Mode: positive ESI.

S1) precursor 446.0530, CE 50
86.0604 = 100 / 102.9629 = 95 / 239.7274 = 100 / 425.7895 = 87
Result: Reads as inorganic or metal-containing ion. Retention 485 s.

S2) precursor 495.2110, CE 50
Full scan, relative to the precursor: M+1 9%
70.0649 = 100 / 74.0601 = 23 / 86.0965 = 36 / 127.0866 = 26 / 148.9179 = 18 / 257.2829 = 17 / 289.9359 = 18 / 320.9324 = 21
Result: By mass alone: 127.0866 C6H11N2O+, 86.0965 C5H12N+, 74.0601 C3H8NO+, 70.0649 C4H8N+. Retention 487 s.

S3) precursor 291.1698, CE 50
52.0157 = 2 / 58.0649 = 2 / 70.0650 = 21 C4H8N+ / 86.0597 = 3 / 98.0600 = 33 C5H8NO+ / 98.0963 = 100 C6H12N+ / 120.0806 = 3 / 126.0549 = 6 C6H8NO2+ / 158.0598 = 3 / 160.0753 = 2 / 199.0866 = 2 / 291.1697 = 3 C16H23N2O3+ precursor
Result: Tentatively ethyl piperidinoacetylaminobenzoate, CCOC(=O)c1ccc(NC(=O)CN2CCCCC2)cc1 or a related isomer (C16H22N2O3, [M+H]+). Class: Benzene and substituted derivatives. The spectrum may be mixed. Retention 489 s.
Structure candidates for C16H22N2O3 [M+H]+, most likely first: 0.37 ethyl piperidinoacetylaminobenzoate, CCOC(=O)c1ccc(NC(=O)CN2CCCCC2)cc1; 0.05 CN1CCCCC1C(=O)NC(Cc1ccccc1)C(=O)O; 0.58 not listed

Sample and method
Instrument: Thermo Orbitrap Exploris 240
This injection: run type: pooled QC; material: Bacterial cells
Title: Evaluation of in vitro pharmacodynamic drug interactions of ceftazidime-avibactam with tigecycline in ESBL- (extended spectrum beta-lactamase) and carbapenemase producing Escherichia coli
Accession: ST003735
